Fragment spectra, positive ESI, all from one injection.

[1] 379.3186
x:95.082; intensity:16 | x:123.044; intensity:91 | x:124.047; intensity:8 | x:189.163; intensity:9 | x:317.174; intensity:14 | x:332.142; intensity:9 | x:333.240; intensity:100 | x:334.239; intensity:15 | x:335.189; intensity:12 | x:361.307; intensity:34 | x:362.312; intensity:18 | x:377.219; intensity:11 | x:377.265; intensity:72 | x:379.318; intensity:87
Precursor loses H2O to 361.307. Low-mass fragments fit 123.044 C7H7O2+. Formula: undetermined. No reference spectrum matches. RT 9.3 min.

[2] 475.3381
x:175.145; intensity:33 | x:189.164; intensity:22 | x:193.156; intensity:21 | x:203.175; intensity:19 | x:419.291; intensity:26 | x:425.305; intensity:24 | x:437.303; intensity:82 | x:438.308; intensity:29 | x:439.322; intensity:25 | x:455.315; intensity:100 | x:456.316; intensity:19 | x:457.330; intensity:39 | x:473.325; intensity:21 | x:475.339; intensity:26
Composition C29H47O5+; not identified further. RT 6.3 min.

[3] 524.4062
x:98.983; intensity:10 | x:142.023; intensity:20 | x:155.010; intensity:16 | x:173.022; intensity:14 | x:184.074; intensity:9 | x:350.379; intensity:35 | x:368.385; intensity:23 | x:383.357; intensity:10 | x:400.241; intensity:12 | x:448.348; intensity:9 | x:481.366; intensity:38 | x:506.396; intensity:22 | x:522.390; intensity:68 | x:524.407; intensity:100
Best ion formula, uncertain: C27H59NO6P+. RT 10.6 min.

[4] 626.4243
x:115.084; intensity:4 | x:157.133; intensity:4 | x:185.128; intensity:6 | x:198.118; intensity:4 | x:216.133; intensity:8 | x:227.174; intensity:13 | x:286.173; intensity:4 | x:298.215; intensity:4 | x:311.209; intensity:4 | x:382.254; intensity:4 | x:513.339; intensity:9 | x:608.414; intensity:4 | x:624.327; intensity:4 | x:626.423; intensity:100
Low-mass fragments fit 157.133 C8H17N2O+. Formula: undetermined. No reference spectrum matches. RT 4.2 min.

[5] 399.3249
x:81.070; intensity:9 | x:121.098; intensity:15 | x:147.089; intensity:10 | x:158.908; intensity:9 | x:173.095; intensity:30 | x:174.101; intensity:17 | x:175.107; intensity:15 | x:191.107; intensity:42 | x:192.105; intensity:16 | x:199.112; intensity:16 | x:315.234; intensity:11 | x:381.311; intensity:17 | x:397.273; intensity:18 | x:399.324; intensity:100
Best ion formula, uncertain: C27H43O2+. RT 10.4 min.

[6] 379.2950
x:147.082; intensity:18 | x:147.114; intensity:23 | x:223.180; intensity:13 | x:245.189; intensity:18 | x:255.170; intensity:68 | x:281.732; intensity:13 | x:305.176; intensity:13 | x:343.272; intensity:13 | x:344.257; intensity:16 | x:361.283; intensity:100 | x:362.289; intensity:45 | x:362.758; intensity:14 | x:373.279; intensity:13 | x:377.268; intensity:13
Best ion formula, uncertain: C22H39N2O3+. (p = 0.83). RT 6.0 min.
Assigned peaks: 223.180: C13H23N2O+ | 245.189: C17H25O+ | 255.170: C13H23N2O3+ | 343.272: C22H35N2O+ loss of 2 H2O | 344.257: C22H34NO2+ loss of H2O + NH3 | 361.283: C22H37N2O2+ loss of H2O

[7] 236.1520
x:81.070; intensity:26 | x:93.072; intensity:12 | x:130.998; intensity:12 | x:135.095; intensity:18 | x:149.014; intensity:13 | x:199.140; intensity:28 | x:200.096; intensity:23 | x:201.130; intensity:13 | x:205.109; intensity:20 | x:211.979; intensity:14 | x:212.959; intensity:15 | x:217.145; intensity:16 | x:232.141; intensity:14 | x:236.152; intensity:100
Precursor loses CH5N to 205.109. Formula: undetermined. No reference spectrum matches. RT 8.6 min.

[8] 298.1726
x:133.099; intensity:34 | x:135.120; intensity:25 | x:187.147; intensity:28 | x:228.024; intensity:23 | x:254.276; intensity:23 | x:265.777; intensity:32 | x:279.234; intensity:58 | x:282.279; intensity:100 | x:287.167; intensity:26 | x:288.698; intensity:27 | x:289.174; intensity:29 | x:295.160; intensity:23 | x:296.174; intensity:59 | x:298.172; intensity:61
Formula: undetermined. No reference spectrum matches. RT 7.3 min.

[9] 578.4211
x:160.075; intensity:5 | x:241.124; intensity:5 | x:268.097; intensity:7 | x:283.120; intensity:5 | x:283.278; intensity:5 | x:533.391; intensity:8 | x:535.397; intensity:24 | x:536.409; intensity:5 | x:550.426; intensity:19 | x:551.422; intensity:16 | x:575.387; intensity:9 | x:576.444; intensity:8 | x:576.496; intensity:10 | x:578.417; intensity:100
Precursor loses CO to 550.426, C2H2O to 536.409. Formula: undetermined. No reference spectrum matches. RT 12.9 min.

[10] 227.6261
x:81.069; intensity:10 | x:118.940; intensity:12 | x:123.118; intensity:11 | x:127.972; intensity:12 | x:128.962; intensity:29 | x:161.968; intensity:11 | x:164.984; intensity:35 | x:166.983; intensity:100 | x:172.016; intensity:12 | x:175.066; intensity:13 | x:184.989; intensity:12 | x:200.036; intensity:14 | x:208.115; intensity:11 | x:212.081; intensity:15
Formula: undetermined. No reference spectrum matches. RT 9.7 min.

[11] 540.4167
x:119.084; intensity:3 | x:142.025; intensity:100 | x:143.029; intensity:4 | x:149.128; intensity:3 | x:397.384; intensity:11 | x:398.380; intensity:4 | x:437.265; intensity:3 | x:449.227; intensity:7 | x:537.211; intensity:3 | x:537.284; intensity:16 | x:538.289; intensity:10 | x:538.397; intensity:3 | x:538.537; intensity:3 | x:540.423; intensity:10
[M+H]+ of C31H58NO4P; best candidate, uncertain: CCC(CCC(C)C1CCC2C3CCC4CC(OP(=O)(O)OCCN)CCC4(C)C3CCC12C)C(C)C. (p = 0.56). RT 10.4 min.
Candidates for C31H58NO4P [M+H]+, with the chance of each: CCC(CCC(C)C1CCC2C3CCC4CC(OP(=O)(O)OCCN)CCC4(C)C3CCC12C)C(C)C, p=56% | not listed, p=44%
Assigned peaks: 142.025: C2H9NO4P+

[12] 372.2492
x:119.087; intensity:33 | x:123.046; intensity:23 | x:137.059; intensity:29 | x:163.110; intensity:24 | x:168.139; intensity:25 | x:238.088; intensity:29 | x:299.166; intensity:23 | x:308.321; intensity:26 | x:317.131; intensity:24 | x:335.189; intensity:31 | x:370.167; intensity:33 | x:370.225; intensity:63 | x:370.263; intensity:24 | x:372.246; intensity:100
Formula: undetermined. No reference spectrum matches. RT 3.9 min.

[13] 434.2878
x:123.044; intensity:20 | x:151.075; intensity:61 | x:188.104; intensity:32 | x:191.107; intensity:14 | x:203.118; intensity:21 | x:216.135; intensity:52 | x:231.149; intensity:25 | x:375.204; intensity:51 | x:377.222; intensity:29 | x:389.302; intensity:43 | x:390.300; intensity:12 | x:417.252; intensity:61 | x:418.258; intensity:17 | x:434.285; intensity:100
Best ion formula, uncertain: C28H37N2O2+. What was isolated is the M+1 isotope of that ion. RT 10.9 min.

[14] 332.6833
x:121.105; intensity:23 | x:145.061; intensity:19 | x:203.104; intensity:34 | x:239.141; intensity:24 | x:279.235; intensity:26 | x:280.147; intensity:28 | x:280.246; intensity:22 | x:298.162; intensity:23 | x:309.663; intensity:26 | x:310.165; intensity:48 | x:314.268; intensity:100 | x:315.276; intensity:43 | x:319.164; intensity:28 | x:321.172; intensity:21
Formula: undetermined. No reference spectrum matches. RT 5.1 min.

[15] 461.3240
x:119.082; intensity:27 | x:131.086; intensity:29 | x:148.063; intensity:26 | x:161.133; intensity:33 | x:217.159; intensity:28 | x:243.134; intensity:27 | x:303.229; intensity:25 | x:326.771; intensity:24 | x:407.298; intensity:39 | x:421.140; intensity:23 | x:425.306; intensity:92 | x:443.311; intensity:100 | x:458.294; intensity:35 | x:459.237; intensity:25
Composition C28H45O5+; not identified further. RT 4.6 min.

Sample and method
Species: Mus musculus
Instrument: maXis
Preparation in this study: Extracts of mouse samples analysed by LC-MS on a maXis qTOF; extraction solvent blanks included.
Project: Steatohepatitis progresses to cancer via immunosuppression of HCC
